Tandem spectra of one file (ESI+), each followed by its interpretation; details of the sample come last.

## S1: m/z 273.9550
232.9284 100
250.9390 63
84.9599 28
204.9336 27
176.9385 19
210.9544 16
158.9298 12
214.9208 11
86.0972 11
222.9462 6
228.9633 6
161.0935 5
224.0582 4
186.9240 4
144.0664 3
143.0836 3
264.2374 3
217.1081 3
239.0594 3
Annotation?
Reads as inorganic or metal-containing ion. Estimated probability 0.80. It comes off at 1.0 min.

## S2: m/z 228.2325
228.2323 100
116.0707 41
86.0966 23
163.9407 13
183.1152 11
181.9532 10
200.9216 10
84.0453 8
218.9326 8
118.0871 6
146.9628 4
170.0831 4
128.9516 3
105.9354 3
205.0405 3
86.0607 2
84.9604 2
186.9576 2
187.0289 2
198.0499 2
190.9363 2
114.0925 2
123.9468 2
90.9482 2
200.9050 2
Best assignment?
Best ion formula, uncertain: C14H30NO+. This scan alone may not settle the call. It comes off at 0.9 min.

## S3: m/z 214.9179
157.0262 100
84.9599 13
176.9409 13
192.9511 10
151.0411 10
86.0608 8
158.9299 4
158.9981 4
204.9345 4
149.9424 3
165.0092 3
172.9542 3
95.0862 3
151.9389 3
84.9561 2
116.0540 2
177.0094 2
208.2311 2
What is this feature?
Reads as inorganic or metal-containing ion. Estimated probability 0.80. It comes off at 0.9 min.

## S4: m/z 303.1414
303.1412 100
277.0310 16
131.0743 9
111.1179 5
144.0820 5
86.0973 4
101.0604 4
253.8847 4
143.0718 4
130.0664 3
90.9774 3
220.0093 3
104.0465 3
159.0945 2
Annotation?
Small ions: 111.1179 C8H15+, 101.0604 C5H9O2+, 86.0973 C5H12N+. It comes off at 1.0 min.

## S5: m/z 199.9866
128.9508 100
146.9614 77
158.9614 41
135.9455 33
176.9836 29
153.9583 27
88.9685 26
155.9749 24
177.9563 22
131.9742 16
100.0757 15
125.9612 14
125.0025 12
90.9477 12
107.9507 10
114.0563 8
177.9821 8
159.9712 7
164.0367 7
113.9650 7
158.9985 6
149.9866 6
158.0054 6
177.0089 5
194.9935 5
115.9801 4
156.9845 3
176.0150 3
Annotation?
Reads as inorganic or metal-containing ion. Estimated probability 0.80. It comes off at 0.9 min.

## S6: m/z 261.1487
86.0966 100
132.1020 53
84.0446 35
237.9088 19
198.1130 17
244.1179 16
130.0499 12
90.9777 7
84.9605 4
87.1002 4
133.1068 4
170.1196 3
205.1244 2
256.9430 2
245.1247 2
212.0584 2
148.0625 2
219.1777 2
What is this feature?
Small ions: 86.0966 C5H12N+, 84.0446 C4H6NO+. It comes off at 1.0 min.

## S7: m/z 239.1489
89.0598 100 C4H9O2+ from *CCOCCO
133.0860 35 C6H13O3+ from *CCOCCOCCO
194.9469 21
84.9606 17
217.9632 14
95.0862 12 C7H11+ (C3H12O6 lost)
195.1248 6
103.0760 5 C5H11O2+ (C5H12O4 lost)
109.1023 5 C8H13+ (C2H10O6 lost)
177.1522 4
83.0861 4
119.0873 4
212.0581 3
193.9497 3
81.0706 3
135.0453 3
107.0506 3
127.1123 3
Annotation?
[M+H]+ of C10H22O6, probably pentaethylene glycol, OCCOCCOCCOCCOCCO. Estimated probability 0.74. It comes off at 1.0 min.
Ranked candidates for C10H22O6 [M+H]+: pentaethylene glycol, OCCOCCOCCOCCOCCO (0.74); not listed (0.26)

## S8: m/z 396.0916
396.0909 100 precursor
234.0393 17 C11H8NO5+ (C4H11NaO5 lost)
177.0553 12 C10H9O3+
185.0434 8
205.0476 5 C9H10NaO4+ (C6H9NO6 lost)
373.6721 5
176.1810 5
195.9172 5
276.8342 4
Identity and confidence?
Best ion formula, uncertain: C15H19NNaO10+. This scan alone may not settle the call. Estimated probability 0.69. It comes off at 1.0 min.
Ranked candidates for C15H19NO10 [M+Na]+: COC(=O)CC(C=CC(=O)O)=C(C#N)OC1OC(CO)C(O)C(O)C1O (0.18); DIMBOA + O-Hex, COc1ccc2c(c1)OC(OC1OC(CO)C(O)C(O)C1O)C(=O)N2O (0.10); not listed (0.72)

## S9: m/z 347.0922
169.0498 100 C8H9O4+ (C5H10N2O3S lost)
170.0274 40 C7H8NO2S+ (C6H11NO5 lost)
125.0598 33 C7H9O2+
196.0428 32 C9H10NO2S+ (C4H9NO5 lost)
242.0489 29 C10H12NO4S+ (C3H7NO3 lost)
166.0502 29 C8H8NO3+ (C5H11NO4S lost)
210.0218 27 C9H8NO3S+ (C4H11NO4 lost)
138.0552 20 C7H8NO2+
111.0443 14 C6H7O2+
198.0248 10 C11H6N2S+•
142.0339 10 C2H8NO6+
151.0413 8
150.0566 7
102.0921 7 C5H12NO+
110.0612 7 C6H8NO+
297.0556 4
93.0342 3
251.0515 3
122.0283 3
167.0557 3
194.0465 3
226.0727 2
182.0286 2
110.0376 2
163.0650 2
171.0322 2
184.1802 2
180.8215 2
Best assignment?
Likely formula C13H18N2O7S ([M+H]+, ion C13H19N2O7S+). This scan alone may not settle the call. Estimated probability 0.78. It comes off at 1.0 min.

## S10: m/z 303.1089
101.0599 100 C5H9O2+
111.1180 23 C8H15+ (C5H4O8 lost)
84.9607 10
253.8846 10
197.8939 10
204.9363 9
90.9774 9
81.0342 9 C5H5O+
127.0400 9 C6H7O3+ (C7H12O5 lost)
99.0447 8 C5H7O2+
193.0874 8 C11H13O3+ (C2H6O5 lost)
173.0609 8 C11H9O2+ (C2H10O6 lost)
125.0975 7
86.0969 7
107.0866 6 C8H11+ (C5H8O8 lost)
85.0300 6
Which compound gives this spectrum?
Best ion formula, uncertain: C13H19O8+. Another ion of the same compound would help confirm this. Estimated probability 0.83. It comes off at 1.0 min.

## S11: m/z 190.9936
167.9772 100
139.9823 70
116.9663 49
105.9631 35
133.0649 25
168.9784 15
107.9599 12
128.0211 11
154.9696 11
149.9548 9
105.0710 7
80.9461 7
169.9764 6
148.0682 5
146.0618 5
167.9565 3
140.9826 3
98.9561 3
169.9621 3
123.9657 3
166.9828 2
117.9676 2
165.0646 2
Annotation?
Reads as inorganic or metal-containing ion. Estimated probability 0.80. It comes off at 1.0 min.

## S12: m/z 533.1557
196.0429 100 C9H10NO2S+
177.0330 80
299.0694 36 C12H15N2O5S+
198.0220 32 C8H8NO3S+
210.0223 30 C9H8NO3S+
251.0527 30
130.0501 25 C5H8NO3+
188.0710 22 C11H10NO2+
166.0505 14 C8H8NO3+
170.0292 13 C3H8NO7+
426.1043 13
179.0513 13 C8H9N3S+•
288.0692 12
197.0487 12
231.0466 11
138.0569 10
354.0830 10
84.0453 10 C4H6NO+
131.0466 10
233.0627 10
337.0539 10
306.0809 9
234.0251 8 C7H8NO8+
309.0587 8
198.0369 6
76.0399 5 C2H6NO2+
262.0195 4 C8H8NO9+
300.0745 4
Best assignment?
Likely formula C20H28N4O11S ([M+H]+, ion C20H29N4O11S+). Class: Carboxylic acids and derivatives. Estimated probability 0.81. It comes off at 1.0 min.

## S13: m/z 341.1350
117.0912 100 C6H13O2+
207.0767 70 C10H11N2O3+ (C5H10O4 lost)
323.1238 29 C15H19N2O6+ (H2O lost)
99.0815 11 C6H11O+
85.0294 10 C4H5O2+
163.0986 9
99.0448 8 C5H7O2+
208.0825 5
324.1308 5
81.0343 5 C5H5O+
140.0700 3
181.0503 3
130.9483 3
145.0524 2
118.0956 2
203.0500 2
80.9484 2
What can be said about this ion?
Best ion formula, uncertain: C15H21N2O7+. Estimated probability 0.61. It comes off at 1.0 min.

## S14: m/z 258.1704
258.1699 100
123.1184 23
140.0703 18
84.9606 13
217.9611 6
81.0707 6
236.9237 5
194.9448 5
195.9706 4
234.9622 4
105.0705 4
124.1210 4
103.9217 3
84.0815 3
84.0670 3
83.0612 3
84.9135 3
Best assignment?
The ion is C13H24NO4+. This scan alone may not settle the call. It comes off at 0.9 min.

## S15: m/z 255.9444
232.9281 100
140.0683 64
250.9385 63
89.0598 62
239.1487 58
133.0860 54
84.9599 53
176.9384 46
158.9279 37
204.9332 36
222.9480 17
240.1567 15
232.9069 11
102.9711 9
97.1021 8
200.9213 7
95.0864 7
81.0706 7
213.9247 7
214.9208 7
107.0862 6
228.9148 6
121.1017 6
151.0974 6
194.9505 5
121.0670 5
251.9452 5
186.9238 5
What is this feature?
Reads as inorganic or metal-containing ion. Estimated probability 0.80. It comes off at 0.9 min.

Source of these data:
Source: Zea mays
Acquired on: Q-Exactive
Preparation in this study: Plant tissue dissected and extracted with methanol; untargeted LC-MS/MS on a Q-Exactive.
Treatment: untreated control
Material: corn plant tissue
Extract: methanol
Project: Corn-Bacillus Interaction V
